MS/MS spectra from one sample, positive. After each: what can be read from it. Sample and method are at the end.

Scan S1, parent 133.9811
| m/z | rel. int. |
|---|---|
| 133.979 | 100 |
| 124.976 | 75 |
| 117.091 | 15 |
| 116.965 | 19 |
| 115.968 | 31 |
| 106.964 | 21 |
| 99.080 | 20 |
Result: Likely inorganic or metal-containing ion. Estimated probability 0.80. It comes off at 1.8 min.

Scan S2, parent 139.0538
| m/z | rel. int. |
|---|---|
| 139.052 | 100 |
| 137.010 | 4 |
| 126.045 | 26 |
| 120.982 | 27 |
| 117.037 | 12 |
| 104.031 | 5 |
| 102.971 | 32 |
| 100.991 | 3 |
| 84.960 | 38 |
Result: Likely inorganic or metal-containing ion. Estimated probability 0.80. It comes off at 1.8 min.

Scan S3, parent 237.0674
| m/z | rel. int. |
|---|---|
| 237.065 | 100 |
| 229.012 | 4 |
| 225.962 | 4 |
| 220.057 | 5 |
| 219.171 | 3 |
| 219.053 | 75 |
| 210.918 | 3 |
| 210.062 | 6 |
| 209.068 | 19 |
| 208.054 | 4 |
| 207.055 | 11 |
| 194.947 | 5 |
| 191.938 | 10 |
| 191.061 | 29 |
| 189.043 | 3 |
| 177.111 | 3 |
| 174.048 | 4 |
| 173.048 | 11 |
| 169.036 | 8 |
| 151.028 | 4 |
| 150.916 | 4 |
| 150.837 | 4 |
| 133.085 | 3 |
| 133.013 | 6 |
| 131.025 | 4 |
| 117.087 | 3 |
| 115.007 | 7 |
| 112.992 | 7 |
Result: Tentative composition C14H9N2O2+. A better scan would help confirm this. Estimated probability 0.88. It comes off at 1.9 min.
Fragment ions: 191.061: C13H7N2+; 207.055: C13H7N2O+; 237.065: C14H9N2O2+ (precursor)

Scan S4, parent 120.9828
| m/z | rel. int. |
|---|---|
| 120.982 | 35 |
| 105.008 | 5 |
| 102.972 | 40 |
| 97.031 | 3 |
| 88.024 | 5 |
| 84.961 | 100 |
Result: Likely inorganic or metal-containing ion. A better scan would help confirm this. Estimated probability 0.73. It comes off at 1.9 min.

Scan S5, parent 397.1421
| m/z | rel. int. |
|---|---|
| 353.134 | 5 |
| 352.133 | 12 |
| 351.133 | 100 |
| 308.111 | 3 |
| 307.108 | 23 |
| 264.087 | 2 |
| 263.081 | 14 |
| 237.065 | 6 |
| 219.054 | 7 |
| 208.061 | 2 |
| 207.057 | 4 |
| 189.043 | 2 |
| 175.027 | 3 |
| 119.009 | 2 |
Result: Ranked ion formulas (unconfirmed): C21H21N2O6+ 0.53. The first would be C21H20N2O6 as [M+H]+. Under C21H21N2O6+: fragments: 351.133 C20H19N2O4+, 307.108 C18H15N2O3+, 263.081 C16H11N2O2+, 237.065 C14H9N2O2+. It comes off at 1.9 min.

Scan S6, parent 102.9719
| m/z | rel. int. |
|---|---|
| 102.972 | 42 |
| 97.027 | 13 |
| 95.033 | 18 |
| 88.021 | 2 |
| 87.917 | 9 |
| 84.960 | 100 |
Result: Likely inorganic or metal-containing ion. A better scan would help confirm this. Estimated probability 0.72. It comes off at 2.0 min.

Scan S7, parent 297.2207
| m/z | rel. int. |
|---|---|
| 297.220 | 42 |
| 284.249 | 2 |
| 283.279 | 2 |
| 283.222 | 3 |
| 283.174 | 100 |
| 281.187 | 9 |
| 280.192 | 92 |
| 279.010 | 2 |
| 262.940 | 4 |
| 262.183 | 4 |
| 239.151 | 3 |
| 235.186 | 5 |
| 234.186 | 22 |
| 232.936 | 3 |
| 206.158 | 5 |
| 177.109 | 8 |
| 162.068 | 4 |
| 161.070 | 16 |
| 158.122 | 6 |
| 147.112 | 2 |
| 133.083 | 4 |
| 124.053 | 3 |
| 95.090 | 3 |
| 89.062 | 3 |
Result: Tentative composition C16H29N2O3+. A better scan would help confirm this. Estimated probability 0.77. It comes off at 2.1 min.
Fragment ions: 161.070: C9H9N2O+; 234.186: C15H24NO+; 262.183: C16H24NO2+; 280.192: C16H26NO3+; 281.187: C15H25N2O3+; 297.220: C16H29N2O3+ (precursor)

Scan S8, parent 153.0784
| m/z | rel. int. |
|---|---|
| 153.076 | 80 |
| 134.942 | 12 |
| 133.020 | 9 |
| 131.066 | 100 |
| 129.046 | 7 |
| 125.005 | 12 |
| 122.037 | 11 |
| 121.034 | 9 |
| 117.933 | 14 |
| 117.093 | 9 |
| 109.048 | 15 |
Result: Precursor loses CH5N to 122.037. It comes off at 2.1 min.

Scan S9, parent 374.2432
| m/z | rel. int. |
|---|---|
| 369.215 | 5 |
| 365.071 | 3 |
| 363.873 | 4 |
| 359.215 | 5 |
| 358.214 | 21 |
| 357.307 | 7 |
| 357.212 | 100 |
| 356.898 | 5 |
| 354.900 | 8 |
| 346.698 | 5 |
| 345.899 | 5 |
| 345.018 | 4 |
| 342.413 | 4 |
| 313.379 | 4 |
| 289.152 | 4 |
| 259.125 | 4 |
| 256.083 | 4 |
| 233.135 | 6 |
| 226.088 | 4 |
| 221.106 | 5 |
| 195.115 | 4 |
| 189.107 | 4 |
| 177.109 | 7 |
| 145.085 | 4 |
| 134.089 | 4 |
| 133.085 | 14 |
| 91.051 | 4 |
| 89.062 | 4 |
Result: Ion C15H36NO9+, likely [M+NH4]+ of C15H32O9; structure open. A better scan would help confirm this. Estimated probability 0.87. It comes off at 2.3 min.
Fragment ions: 133.085: C6H13O3+; 145.085: C7H13O3+; 357.212: C15H33O9+
Ranked candidates for C15H32O9 [M+NH4]+: 0.05 OCCOCCOCCOCCOCC(O)COCCOCCO (in silico); 0.04 1,3-bis[2-[2-(2-hydroxyethoxy)ethoxy]ethoxy]propan-2-ol, OCCOCCOCCOCC(O)COCCOCCOCCO; 0.03 OCCOCCOCCOCCOCCOCC(O)COCCO (in silico); 0.88 not listed

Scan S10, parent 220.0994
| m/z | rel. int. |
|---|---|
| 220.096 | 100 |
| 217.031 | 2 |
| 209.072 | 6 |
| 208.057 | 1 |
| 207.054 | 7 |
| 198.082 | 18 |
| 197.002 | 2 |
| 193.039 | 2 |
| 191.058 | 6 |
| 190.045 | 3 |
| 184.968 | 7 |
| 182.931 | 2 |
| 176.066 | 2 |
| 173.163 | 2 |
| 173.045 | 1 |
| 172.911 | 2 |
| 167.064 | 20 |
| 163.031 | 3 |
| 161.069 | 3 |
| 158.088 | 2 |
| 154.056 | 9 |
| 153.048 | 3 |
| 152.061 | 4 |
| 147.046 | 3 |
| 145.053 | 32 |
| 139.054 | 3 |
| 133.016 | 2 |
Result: Tentative composition C12H14NO3+. A better scan would help confirm this. It comes off at 2.4 min.

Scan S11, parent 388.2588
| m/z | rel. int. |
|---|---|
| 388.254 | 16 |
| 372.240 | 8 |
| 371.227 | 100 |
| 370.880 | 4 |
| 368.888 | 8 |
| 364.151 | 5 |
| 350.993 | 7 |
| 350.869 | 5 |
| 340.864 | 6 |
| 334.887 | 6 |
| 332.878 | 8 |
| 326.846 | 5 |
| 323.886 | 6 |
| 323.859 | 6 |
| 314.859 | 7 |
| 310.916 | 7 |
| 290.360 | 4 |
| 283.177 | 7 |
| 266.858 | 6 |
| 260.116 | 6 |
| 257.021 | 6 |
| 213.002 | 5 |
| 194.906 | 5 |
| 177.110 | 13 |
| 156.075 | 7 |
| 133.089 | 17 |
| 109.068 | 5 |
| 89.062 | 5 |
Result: Likely Octaethylene glycol, OCCOCCOCCOCCOCCOCCOCCOCCO (C16H34O9, [M+NH4]+). A better scan would help confirm this. Estimated probability 0.70. It comes off at 2.5 min.
Fragment ions: 177.110: C8H17O4+ (piece *CCOCCOCCOCCO); 283.177: C12H27O7+ (piece *OCCOCCOCCOCCOCCOCCO); 371.227: C16H35O9+; 388.254: C16H38NO9+ (precursor)
Ranked candidates for C16H34O9 [M+NH4]+: 0.70 Octaethylene glycol, OCCOCCOCCOCCOCCOCCOCCOCCO; 0.30 not listed

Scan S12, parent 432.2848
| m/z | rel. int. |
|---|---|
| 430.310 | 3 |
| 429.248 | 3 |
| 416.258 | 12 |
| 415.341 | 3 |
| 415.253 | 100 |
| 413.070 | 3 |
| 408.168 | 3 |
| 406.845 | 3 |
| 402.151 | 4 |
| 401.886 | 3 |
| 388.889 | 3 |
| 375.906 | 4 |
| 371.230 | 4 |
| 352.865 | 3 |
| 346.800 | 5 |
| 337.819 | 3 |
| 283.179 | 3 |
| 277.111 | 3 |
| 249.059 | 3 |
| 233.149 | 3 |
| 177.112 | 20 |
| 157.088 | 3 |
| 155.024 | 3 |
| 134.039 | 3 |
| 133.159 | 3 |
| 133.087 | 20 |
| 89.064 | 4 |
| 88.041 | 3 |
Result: Tentative composition C18H42NO10+. This ion alone may not settle the call. Estimated probability 0.52. It comes off at 2.6 min.
Fragment ions: 133.087: C6H13O3+; 177.112: C8H17O4+; 415.253: C18H39O10+

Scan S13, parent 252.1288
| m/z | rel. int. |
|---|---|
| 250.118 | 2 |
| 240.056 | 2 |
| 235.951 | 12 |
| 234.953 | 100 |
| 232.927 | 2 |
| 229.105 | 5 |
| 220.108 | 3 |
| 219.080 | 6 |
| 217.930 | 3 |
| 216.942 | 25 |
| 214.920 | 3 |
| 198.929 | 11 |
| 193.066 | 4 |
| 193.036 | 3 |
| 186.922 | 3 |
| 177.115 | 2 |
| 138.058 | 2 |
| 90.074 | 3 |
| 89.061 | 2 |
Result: Likely inorganic or metal-containing ion. Estimated probability 0.80. It comes off at 2.7 min.

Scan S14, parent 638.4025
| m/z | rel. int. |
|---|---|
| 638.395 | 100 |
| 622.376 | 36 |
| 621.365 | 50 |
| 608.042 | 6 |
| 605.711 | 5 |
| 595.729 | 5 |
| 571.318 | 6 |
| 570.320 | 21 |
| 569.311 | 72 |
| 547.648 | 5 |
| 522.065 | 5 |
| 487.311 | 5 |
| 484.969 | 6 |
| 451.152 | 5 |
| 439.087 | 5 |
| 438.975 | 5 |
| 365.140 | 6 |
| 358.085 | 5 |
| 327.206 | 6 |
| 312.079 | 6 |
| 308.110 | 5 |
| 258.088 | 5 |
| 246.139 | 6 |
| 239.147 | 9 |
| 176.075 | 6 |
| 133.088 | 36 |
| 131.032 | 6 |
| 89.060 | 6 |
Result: Tentative composition C27H60NO15+. A better scan would help confirm this. Estimated probability 0.71. It comes off at 2.8 min.
Fragment ions: 89.060: C4H9O2+; 131.032: C5H7O4+; 133.088: C6H13O3+; 239.147: C10H23O6+; 487.311: C22H47O11+; 621.365: C27H57O15+; 638.395: C27H60NO15+ (precursor)

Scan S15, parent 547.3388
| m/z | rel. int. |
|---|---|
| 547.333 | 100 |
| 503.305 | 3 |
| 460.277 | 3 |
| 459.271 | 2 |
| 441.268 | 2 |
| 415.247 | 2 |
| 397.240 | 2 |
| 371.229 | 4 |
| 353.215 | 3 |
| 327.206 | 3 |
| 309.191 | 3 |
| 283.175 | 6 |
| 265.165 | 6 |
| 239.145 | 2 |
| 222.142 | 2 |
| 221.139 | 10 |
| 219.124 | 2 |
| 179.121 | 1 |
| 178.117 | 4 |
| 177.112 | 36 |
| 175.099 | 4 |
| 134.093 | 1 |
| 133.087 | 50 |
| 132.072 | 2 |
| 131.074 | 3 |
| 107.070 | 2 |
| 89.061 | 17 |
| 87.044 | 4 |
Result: [M+H]+ of C24H50O13; best candidate, uncertain: dodecaethylene glycol, OCCOCCOCCOCCOCCOCCOCCOCCOCCOCCOCCOCCO. Estimated probability 0.70. It comes off at 2.9 min.
Fragment ions: 87.044: C4H7O2+; 89.061: C4H9O2+; 107.070: C4H11O3+; 133.087: C6H13O3+; 177.112: C8H17O4+; 219.124: C10H19O5+; 221.139: C10H21O5+; 239.145: C17H19O+; 265.165: C12H25O6+; 283.175: C12H27O7+; 309.191: C14H29O7+; 353.215: C16H33O8+; 371.229: C16H35O9+; 397.240: C18H37O9+; 441.268: C20H41O10+; 503.305: C22H47O12+; 547.333: C24H51O13+ (precursor)
Ranked candidates for C24H50O13 [M+H]+: 0.70 dodecaethylene glycol, OCCOCCOCCOCCOCCOCCOCCOCCOCCOCCOCCOCCO; 0.30 not listed

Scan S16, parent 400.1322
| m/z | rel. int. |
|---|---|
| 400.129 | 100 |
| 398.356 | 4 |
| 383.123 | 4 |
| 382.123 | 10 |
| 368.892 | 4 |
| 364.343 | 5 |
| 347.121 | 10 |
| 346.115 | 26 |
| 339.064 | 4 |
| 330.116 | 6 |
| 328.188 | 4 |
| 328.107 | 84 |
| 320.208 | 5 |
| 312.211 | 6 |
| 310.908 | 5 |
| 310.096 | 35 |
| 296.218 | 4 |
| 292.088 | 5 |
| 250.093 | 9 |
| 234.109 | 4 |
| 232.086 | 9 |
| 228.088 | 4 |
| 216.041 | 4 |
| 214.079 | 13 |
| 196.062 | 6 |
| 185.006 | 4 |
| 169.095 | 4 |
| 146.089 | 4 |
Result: Precursor loses H2O to 382.123. Ranked ion formulas (unconfirmed): C20H22N3O4S+ 0.75. The first would be C20H21N3O4S as [M+H]+. Under C20H22N3O4S+: main product ions: 382.123 C20H20N3O3S+, 330.116 C18H20NO3S+, 328.107 C20H14N3O2+, 310.096 C20H12N3O+, 232.086 C15H10N3+, 216.041 C10H6N3O3+. It comes off at 2.9 min.

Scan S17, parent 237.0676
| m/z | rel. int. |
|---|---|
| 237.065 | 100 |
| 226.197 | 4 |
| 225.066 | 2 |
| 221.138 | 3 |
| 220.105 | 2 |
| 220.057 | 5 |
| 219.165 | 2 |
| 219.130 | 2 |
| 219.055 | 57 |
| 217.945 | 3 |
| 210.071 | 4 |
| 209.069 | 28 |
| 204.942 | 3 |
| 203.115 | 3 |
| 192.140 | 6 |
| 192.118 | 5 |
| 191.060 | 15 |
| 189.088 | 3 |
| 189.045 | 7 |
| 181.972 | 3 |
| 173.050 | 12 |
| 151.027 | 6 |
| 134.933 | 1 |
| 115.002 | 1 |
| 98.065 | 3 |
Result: Tentative composition C14H9N2O2+. A better scan would help confirm this. Estimated probability 0.83. It comes off at 3.0 min.
Fragment ions: 191.060: C13H7N2+; 209.069: C13H9N2O+; 237.065: C14H9N2O2+ (precursor)

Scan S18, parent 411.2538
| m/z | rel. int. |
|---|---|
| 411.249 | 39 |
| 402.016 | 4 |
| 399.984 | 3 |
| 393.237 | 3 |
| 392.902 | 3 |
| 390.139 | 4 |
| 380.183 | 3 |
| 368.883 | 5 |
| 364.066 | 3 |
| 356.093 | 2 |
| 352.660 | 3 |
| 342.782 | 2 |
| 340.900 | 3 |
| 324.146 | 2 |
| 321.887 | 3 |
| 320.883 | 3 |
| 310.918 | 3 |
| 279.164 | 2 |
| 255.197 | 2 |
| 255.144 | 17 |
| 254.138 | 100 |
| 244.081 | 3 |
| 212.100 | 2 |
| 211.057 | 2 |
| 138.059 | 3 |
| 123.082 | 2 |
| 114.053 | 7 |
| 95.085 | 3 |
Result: Ion C21H35N2O6+, likely [M+H]+ of C21H34N2O6; structure open. A better scan would help confirm this. Estimated probability 0.85. It comes off at 3.0 min.
Fragment ions: 114.053: C5H8NO2+; 254.138: C13H20NO4+; 411.249: C21H35N2O6+ (precursor)
Ranked candidates for C21H34N2O6 [M+H]+: 0.12 O=C(CCCC(=O)NCC1CCC(C(=O)O)CC1)NCC1CCC(C(=O)O)CC1 (in silico); 0.88 not listed

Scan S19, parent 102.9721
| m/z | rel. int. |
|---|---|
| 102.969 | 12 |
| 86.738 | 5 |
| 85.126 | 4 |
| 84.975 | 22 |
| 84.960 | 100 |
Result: Likely inorganic or metal-containing ion. A better scan would help confirm this. Estimated probability 0.77. It comes off at 3.0 min.

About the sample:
Sample origin: Homo sapiens
Acquired on: maXis
This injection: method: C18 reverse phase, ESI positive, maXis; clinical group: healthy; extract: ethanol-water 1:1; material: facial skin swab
Project: Shiseido skin samples
Tags: skin, beauty products
